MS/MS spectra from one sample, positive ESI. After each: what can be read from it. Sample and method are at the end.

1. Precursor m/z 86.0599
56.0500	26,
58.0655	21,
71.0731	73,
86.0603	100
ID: Ion C4H8NO+, likely [M+H]+ of C4H7NO; structure open. The spectrum may be mixed. RT = 22.8 min CE 53.

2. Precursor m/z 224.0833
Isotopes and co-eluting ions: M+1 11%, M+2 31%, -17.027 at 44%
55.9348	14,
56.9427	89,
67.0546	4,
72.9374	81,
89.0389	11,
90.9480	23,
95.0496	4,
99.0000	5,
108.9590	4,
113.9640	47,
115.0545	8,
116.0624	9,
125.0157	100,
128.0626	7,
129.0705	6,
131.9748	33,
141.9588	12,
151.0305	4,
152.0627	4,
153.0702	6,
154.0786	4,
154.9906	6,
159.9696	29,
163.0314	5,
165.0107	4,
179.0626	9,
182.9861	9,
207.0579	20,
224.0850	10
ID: Ion formula C12H15ClNO+; adduct and structure open. Much of the strong signal is not assigned to this ion. RT = 22.7 min CE 53.

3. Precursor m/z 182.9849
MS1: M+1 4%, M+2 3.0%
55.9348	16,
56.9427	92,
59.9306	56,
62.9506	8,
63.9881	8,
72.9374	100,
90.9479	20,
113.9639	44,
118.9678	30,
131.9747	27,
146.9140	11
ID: Likely inorganic or metal-containing ion. Confidence 0.80. RT = 22.8 min CE 53.

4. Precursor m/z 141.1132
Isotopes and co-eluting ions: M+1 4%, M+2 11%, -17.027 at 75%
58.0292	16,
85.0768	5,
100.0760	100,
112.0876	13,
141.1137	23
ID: Tentative composition C6H13N4+. Much of the strong signal is not assigned to this ion. RT = 22.7 min CE 53.

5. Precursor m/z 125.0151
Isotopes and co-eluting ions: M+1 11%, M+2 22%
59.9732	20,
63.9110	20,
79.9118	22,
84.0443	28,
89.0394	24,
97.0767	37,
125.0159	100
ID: Ion formula C7H6Cl+; adduct and structure open. A better scan would help confirm this. RT = 22.7 min CE 53.

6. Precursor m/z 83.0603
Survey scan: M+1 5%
56.0500	100 C3H6N+ loss of HCN,
57.4386	18,
68.1549	18,
74.0971	18
ID: Ion C4H7N2+, likely [M+H]+ of C4H6N2; structure open. Confidence 0.96. RT = 22.8 min CE 53.
Structure candidates for C4H6N2 [M+H]+, most likely first: Fomepizole, Cc1cn[nH]c1 (0.21); 4-methylimidazole, Cc1cnc[nH]1 (0.07); not listed (0.72)

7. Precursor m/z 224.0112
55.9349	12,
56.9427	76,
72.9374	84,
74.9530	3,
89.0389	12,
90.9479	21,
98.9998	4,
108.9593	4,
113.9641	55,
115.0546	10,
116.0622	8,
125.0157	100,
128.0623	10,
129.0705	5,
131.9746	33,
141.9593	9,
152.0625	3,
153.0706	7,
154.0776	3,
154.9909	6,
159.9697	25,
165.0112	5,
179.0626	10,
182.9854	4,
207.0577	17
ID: Not annotated. The spectrum may be mixed. RT = 22.7 min CE 53.

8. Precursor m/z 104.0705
58.0656	69 C3H8N+ loss of CH2O2,
59.0734	6,
60.0812	100 C3H10N+ loss of CO2,
104.0707	4 precursor
ID: Ion C4H10NO2+, likely [M+H]+ of C4H9NO2; structure open. Confidence 0.74. The spectrum may be mixed. RT = 22.8 min CE 53.

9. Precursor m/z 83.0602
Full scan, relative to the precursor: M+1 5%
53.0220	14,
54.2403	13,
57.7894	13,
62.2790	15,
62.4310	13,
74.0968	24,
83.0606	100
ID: Tentative composition C4H7N2+. A better scan would help confirm this. RT = 22.7 min CE 53.

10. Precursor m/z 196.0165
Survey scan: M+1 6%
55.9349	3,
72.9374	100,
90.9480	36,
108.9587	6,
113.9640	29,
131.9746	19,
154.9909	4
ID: Likely inorganic or metal-containing ion. Confidence 0.80. RT = 22.8 min CE 53.

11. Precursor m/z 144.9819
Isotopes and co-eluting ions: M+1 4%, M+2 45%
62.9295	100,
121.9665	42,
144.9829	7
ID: Likely inorganic or metal-containing ion. Confidence 0.80. RT = 22.7 min CE 53.

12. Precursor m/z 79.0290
52.0188	100 C3H2N+ loss of HCN,
54.7545	12
ID: Ion C4H3N2+, likely [M+H]+ of C4H2N2; structure open. A better scan would help confirm this. Confidence 0.76. RT = 22.7 min CE 53.

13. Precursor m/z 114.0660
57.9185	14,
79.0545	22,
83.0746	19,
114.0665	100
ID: Tentative composition C4H8N3O+. A better scan would help confirm this. The spectrum may be mixed. RT = 22.7 min CE 53.

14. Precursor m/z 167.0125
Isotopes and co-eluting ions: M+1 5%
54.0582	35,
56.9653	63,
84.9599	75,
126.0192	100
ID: Likely inorganic or metal-containing ion. A better scan would help confirm this. Confidence 0.78. RT = 22.7 min CE 53.

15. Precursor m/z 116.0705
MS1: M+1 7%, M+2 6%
70.0654	100 C4H8N+ loss of CH2O2,
71.0130	10 C3H3O2+ loss of C2H7N,
72.0211	3,
88.0394	5 C3H6NO2+ loss of C2H4,
116.0707	9 precursor
ID: Tentatively Proline, O=C(O)C1CCCN1 (C5H9NO2, [M+H]+). Confidence 0.59. RT = 22.8 min CE 53.
Structure candidates for C5H9NO2 [M+H]+, most likely first: Proline, O=C(O)C1CCCN1 (0.59); not listed (0.41)

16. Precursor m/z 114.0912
55.0547	18 C4H7+ loss of C2H5NO,
92.9127	13,
96.0815	14 C6H10N+ loss of H2O,
114.0917	100 precursor
ID: Ion C6H12NO+, likely [M+H]+ of C6H11NO; structure open. Confidence 0.77. The spectrum may be mixed. RT = 22.7 min CE 53.
Structure candidates for C6H11NO [M+H]+, most likely first: Cyclohexanone oxime, ON=C1CCCCC1 (0.36); 1-pyrrolidin-1-ylethenol, C=C(O)N1CCCC1 (0.04); not listed (0.60)

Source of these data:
Organism: Rattus norvegicus
Acquired on: Thermo Q Exactive Orbitrap
Study design: Untargeted serum metabolomics of rats tested the effect of chronic social isolation, a depression model, and of chronic fluoxetine treatment. Group-housed control and isolated rats received fluoxetine or saline vehicle for 3 weeks.
This injection: time: 3 weeks treatment; material: serum; dose: 15 mg/kg/day; health: control (group housed); treatment: fluoxetine
Title: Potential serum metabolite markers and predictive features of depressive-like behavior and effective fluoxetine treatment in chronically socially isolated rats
